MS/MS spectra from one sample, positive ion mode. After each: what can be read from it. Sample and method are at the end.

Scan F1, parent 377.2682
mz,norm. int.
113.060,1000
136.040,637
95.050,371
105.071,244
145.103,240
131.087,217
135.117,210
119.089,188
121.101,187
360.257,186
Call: Small ions: 135.117 C10H15+, 121.101 C9H13+, 113.060 C6H9O2+, 95.050 C6H7O+. No formula scored well. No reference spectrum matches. tR 697 s.

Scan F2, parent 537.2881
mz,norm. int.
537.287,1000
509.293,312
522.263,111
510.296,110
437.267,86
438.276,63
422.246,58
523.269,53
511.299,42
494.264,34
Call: Mass differences fit CO to 509.293. No formula scored well. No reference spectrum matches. tR 697 s.

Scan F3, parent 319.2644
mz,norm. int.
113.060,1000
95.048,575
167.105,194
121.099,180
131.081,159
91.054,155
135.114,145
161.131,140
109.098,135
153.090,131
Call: Tentative composition C21H35O2+. This scan alone may not settle the call. tR 689 s.
Peaks: 167.105 C10H15O2+; 161.131 C12H17+; 153.090 C9H13O2+; 113.060 C6H9O2+; 95.048 C6H7O+; 91.054 C7H7+
Candidates for C21H34O2 [M+H]+, with the chance of each: 3alpha-hydroxy-5alpha-pregnan-20-one, CC(=O)C1CCC2C3CCC4CC(O)CCC4(C)C3CCC12C 0.16; CC1CC2CC(=O)CCC2(C)C2CCC3(C)C(CCC3(C)O)C12 0.03; 5alpha-pregnan-20beta-ol-3-one, CC(O)C1CCC2C3CCC4CC(=O)CCC4(C)C3CCC12C 0.03; none of these 0.78

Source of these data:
Listed for the study as a whole: Homo sapiens, Rattus norvegicus
MS platform: maXis
Preparation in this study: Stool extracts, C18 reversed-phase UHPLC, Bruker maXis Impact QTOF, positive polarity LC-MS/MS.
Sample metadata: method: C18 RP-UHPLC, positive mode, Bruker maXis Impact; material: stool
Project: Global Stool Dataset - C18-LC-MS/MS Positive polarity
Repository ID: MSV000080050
